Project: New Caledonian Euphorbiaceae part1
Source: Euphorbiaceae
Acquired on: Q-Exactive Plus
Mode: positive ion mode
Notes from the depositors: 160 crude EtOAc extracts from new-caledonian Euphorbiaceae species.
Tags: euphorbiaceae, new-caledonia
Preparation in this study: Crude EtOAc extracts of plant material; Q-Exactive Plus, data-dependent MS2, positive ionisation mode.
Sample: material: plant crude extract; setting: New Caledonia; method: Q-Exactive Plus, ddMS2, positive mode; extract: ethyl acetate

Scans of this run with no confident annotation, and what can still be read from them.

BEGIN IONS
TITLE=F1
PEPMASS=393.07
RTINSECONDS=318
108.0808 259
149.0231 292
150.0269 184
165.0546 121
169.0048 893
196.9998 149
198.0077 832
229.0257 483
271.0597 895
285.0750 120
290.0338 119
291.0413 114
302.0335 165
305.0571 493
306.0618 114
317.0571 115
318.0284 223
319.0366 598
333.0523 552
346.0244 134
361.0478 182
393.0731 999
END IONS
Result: Fragments with one fitting formula: 108.0808 C7H10N+. Formula: undetermined. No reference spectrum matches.

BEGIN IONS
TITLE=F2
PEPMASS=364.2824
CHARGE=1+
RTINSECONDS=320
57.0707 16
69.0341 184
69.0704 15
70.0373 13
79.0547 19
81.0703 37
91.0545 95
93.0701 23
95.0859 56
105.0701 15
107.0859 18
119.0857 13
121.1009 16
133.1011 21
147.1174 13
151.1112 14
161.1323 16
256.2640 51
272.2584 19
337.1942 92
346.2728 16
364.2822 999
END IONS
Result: Fragments with one fitting formula: 95.0859 C7H11+, 93.0701 C7H9+, 91.0545 C7H7+, 81.0703 C6H9+, 69.0341 C4H5O+. Possible markers: 91.0545 (benzyl or tropylium). Formula: undetermined. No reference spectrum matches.

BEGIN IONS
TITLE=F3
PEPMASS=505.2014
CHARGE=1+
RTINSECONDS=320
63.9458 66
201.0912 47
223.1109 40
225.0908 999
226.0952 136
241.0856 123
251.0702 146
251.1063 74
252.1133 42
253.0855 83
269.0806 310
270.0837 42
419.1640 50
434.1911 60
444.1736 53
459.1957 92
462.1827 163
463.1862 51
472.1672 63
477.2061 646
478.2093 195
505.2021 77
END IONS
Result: Formula: undetermined. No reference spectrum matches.

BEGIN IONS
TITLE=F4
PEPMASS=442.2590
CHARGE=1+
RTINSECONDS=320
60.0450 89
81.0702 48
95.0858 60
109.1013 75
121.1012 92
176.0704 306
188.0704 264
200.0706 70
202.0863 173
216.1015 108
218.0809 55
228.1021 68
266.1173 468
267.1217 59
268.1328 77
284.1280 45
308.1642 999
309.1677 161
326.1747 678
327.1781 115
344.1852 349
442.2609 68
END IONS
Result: Fragments with one fitting formula: 109.1013 C8H13+, 95.0858 C7H11+, 60.0450 C2H6NO+. Formula: undetermined. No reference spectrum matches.

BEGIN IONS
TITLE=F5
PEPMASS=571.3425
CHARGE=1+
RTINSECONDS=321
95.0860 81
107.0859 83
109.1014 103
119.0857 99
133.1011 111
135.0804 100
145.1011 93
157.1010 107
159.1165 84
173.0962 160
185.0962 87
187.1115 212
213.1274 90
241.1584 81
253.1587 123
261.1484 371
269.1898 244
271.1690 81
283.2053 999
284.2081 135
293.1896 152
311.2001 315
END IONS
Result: Fragments with one fitting formula: 157.1010 C12H13+, 145.1011 C11H13+, 133.1011 C10H13+, 119.0857 C9H11+, 109.1014 C8H13+. Formula: undetermined. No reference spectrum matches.

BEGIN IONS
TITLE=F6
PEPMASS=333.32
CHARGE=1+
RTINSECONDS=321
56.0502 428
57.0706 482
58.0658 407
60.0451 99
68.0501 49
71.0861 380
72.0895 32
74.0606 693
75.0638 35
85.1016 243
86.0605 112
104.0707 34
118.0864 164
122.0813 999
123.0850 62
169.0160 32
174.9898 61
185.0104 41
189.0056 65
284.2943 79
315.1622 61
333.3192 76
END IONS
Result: Fragments with one fitting formula: 122.0813 C4H12NO3+, 74.0606 C3H8NO+, 58.0658 C3H8N+, 57.0706 C4H9+, 56.0502 C3H6N+. Formula: undetermined. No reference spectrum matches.

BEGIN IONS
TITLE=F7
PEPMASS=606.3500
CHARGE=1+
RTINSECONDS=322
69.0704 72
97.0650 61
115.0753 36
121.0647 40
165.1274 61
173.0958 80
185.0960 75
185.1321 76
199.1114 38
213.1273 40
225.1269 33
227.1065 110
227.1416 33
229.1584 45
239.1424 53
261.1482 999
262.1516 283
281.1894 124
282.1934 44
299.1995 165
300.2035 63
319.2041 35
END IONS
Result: Fragments with one fitting formula: 97.0650 C6H9O+, 69.0704 C5H9+. Formula: undetermined. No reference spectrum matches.

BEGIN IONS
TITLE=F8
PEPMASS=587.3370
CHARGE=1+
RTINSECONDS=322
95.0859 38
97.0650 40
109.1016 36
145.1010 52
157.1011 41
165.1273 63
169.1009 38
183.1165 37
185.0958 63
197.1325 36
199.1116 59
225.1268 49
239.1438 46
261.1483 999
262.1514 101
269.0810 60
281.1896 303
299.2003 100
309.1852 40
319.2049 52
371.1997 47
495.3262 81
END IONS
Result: Fragments with one fitting formula: 145.1010 C11H13+. Formula: undetermined. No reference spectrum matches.

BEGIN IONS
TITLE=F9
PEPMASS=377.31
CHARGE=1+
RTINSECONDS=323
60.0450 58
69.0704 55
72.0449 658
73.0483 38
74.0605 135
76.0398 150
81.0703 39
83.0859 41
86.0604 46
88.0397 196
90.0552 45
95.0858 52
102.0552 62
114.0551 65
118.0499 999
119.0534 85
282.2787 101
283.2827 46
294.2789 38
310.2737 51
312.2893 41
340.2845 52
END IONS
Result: C20H42NO5+; most likely C20H41NO5 as [M+H]+. No structure assigned. The selected precursor is its M+1 isotope peak.

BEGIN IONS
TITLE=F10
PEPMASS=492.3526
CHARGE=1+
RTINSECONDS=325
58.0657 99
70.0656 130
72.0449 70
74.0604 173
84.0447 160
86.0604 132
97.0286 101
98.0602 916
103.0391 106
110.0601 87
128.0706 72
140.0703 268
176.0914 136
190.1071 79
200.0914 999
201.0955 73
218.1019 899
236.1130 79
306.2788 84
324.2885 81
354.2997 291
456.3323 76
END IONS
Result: Fragments with one fitting formula: 98.0602 C5H8NO+, 86.0604 C4H8NO+, 84.0447 C4H6NO+, 74.0604 C3H8NO+, 70.0656 C4H8N+. Possible markers: 84.0447 (glutamate or glutamine fragment). Formula: undetermined. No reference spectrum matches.

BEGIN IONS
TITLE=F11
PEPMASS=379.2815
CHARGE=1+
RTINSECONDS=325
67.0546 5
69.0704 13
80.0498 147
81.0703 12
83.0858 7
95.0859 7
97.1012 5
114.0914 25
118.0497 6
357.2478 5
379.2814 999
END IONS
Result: Fragments with one fitting formula: 81.0703 C6H9+, 80.0498 C5H6N+, 69.0704 C5H9+. Formula: undetermined. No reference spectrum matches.

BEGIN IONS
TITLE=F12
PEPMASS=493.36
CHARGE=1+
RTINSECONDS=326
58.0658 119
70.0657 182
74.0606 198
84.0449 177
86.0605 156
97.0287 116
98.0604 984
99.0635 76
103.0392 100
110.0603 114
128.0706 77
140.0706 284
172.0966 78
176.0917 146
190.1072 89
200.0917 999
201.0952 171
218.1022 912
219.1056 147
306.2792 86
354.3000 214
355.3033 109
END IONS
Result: Fragments with one fitting formula: 98.0604 C5H8NO+, 86.0605 C4H8NO+, 84.0449 C4H6NO+, 74.0606 C3H8NO+, 70.0657 C4H8N+. Possible markers: 84.0449 (glutamate or glutamine fragment), 70.0657 (proline immonium). Formula: undetermined. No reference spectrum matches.

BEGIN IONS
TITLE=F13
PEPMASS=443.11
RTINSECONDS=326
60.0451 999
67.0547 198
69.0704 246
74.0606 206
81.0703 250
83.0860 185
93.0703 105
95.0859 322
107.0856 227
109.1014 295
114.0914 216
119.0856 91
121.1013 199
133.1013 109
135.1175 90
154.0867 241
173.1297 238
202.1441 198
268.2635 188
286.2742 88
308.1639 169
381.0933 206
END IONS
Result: Fragments with one fitting formula: 109.1014 C8H13+, 95.0859 C7H11+, 81.0703 C6H9+, 69.0704 C5H9+, 60.0451 C2H6NO+. Formula: undetermined. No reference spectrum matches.

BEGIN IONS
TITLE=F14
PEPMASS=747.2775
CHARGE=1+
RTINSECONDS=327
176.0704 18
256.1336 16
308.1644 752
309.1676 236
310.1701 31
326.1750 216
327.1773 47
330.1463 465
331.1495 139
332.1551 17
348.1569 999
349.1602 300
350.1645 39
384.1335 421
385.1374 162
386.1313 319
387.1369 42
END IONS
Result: Formula: undetermined. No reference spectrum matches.

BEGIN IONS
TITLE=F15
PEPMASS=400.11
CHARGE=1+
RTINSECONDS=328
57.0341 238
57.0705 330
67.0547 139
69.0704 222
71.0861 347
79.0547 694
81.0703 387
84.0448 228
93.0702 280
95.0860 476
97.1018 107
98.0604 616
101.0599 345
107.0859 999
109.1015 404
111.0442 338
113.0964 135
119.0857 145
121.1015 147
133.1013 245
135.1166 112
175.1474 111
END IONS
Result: Fragments with one fitting formula: 109.1015 C8H13+, 107.0859 C8H11+, 98.0604 C5H8NO+, 95.0860 C7H11+, 79.0547 C6H7+. Formula: undetermined. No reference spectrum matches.

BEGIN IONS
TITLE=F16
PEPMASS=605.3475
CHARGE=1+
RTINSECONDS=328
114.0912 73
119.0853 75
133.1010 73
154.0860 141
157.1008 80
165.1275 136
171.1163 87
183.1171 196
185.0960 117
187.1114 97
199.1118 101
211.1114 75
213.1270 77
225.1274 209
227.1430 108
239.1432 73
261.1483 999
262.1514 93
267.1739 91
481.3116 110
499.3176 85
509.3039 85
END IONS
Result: Fragments with one fitting formula: 157.1008 C12H13+, 133.1010 C10H13+, 119.0853 C9H11+. Formula: undetermined. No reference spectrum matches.

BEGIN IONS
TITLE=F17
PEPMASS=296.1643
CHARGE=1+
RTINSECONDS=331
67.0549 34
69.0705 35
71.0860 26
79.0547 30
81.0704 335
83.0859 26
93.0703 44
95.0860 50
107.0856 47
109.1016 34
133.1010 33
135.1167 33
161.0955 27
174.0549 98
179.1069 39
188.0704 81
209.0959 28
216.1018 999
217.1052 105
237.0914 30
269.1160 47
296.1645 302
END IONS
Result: Fragments with one fitting formula: 95.0860 C7H11+, 81.0704 C6H9+. Formula: undetermined. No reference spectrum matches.

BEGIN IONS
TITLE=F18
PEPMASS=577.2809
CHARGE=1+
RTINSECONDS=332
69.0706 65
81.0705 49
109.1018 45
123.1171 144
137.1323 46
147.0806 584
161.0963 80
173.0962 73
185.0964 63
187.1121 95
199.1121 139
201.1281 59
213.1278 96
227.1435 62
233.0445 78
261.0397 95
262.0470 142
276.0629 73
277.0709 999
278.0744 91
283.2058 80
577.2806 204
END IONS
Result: Fragments with one fitting formula: 123.1171 C9H15+, 69.0706 C5H9+. Formula: undetermined. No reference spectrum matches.

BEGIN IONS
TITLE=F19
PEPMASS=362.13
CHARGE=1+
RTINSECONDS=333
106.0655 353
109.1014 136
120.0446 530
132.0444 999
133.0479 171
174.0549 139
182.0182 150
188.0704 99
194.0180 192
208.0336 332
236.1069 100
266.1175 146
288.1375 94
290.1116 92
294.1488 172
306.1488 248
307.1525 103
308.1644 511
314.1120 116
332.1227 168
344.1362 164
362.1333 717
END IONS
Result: Fragments with one fitting formula: 109.1014 C8H13+, 106.0655 C7H8N+. Formula: undetermined. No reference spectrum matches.

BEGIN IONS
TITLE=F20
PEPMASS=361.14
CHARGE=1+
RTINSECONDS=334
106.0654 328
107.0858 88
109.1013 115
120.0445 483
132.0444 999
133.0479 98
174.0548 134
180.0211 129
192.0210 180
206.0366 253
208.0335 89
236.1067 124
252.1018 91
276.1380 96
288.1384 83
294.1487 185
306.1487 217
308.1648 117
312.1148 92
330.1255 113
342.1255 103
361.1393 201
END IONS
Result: Ion formula probably C20H23ClNO3+. The selected precursor is its M+1 isotope peak.

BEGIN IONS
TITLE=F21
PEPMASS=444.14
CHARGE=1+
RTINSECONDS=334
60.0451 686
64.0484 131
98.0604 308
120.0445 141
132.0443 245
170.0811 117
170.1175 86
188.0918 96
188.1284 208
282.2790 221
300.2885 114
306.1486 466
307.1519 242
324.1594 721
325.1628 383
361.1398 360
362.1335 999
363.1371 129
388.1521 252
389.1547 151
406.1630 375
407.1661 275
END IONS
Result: Fragments with one fitting formula: 98.0604 C5H8NO+, 60.0451 C2H6NO+. Formula: undetermined. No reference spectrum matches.

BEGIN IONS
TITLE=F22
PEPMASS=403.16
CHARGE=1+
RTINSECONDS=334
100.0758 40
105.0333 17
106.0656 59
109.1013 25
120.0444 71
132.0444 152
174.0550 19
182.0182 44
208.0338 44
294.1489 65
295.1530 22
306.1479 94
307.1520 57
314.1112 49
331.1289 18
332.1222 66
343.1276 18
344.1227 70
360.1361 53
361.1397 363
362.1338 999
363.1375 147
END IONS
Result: Fragments with one fitting formula: 106.0656 C7H8N+. Formula: undetermined. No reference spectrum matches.
